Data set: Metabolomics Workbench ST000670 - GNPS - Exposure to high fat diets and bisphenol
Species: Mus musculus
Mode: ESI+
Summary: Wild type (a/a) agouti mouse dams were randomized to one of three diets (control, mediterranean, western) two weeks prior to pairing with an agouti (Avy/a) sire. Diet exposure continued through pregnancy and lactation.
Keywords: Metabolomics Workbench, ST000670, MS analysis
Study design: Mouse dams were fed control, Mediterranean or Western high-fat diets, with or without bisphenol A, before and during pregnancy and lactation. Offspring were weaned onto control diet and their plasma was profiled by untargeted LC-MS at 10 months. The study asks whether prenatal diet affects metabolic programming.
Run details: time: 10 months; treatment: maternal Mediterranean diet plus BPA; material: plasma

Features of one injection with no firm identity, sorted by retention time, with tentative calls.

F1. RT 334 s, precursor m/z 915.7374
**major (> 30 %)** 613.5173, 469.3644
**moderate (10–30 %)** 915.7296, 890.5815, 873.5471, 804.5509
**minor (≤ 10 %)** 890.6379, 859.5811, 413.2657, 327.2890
The ion is C58H100NaO6+. This scan alone may not settle the call. Confidence 0.92.

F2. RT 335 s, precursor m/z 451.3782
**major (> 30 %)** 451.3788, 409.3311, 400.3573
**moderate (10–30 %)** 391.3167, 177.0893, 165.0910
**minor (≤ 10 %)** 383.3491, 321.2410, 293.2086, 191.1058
Mass differences fit C3H6 to 409.3311. Formula candidates: C28H51O4+ (score 0.76, explains 62%). Top candidate: [M+H]+ of C28H50O4. Under C28H51O4+: peaks explained: 409.3311 C25H45O4+, 321.2410 C20H33O3+, 191.1058 C12H15O2+, 165.0910 C10H13O2+.

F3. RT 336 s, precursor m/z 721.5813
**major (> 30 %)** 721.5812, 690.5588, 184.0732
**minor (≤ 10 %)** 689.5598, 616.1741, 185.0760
Tentative composition C39H82N2O7P+. This scan alone may not settle the call.

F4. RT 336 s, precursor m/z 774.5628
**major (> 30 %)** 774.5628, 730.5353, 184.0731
Assigned ions: 730.5353 C40H77NO8P+, 184.0731 C5H15NO4P+. Tentatively the lipid PS O-36:2 (C42H80NO9P, [M+H]+). Confidence 0.67.

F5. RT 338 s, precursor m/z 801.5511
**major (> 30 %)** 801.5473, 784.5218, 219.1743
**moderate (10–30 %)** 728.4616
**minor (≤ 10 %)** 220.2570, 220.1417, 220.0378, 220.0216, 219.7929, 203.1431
Mass differences fit NH3 to 784.5218. Main product ions: 784.5218 C48H70N3O6+, 728.4616 C44H62N3O6+, 219.1743 C15H23O+. Tentatively Irganox 3114, CC(C)(C)c1cc(Cn2c(=O)n(Cc3cc(C(C)(C)C)c(O)c(C(C)(C)C)c3)c(=O)n(Cc3cc(C(C)(C)C)c(O)c(C(C)(C)C)c3)c2=O)cc(C(C)(C)C)c1O (C48H69N3O6, [M+NH4]+). Class: Benzene and substituted derivatives. Confidence 0.66.
Chance of each structure for C48H69N3O6 [M+NH4]+: Irganox 3114, CC(C)(C)c1cc(Cn2c(=O)n(Cc3cc(C(C)(C)C)c(O)c(C(C)(C)C)c3)c(=O)n(Cc3cc(C(C)(C)C)c(O)c(C(C)(C)C)c3)c2=O)cc(C(C)(C)C)c1O, p=0.66; other, p=0.34

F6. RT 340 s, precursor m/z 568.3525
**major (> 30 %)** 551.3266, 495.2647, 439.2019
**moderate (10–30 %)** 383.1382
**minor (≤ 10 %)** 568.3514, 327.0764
Mass differences fit NH3 to 551.3266. Assigned ions: 551.3266 C34H48O4P+, 495.2647 C30H40O4P+, 439.2019 C26H32O4P+, 327.0764 C18H16O4P+. Ion C34H51NO4P+, likely [M+NH4]+ of C34H47O4P; structure open. Confidence 0.90.
Chance of each structure for C34H47O4P [M+NH4]+: bis(2,4-ditert-butylphenyl) phenyl phosphate, CC(C)(C)c1ccc(OP(=O)(Oc2ccccc2)Oc2ccc(C(C)(C)C)cc2C(C)(C)C)c(C(C)(C)C)c1, p=0.22; CC(C)(C)c1ccc(OP(=O)(Oc2ccc(C(C)(C)C)cc2)Oc2ccc(C(C)(C)C)cc2C(C)(C)C)cc1 (in silico), p=0.12; other, p=0.66

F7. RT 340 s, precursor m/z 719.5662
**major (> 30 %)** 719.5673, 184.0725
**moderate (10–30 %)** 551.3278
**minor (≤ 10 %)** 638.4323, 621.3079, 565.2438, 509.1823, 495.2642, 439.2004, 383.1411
Tentative composition C39H80N2O7P+. This scan alone may not settle the call.

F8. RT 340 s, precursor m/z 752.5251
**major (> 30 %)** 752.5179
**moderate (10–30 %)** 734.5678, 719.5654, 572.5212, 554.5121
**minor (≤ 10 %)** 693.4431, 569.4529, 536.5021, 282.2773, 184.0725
Fragment formulas: 693.4431 C37H67NaO8P+, 554.5121 C34H68NO4+. Tentative composition C40H76NNaO8P+.
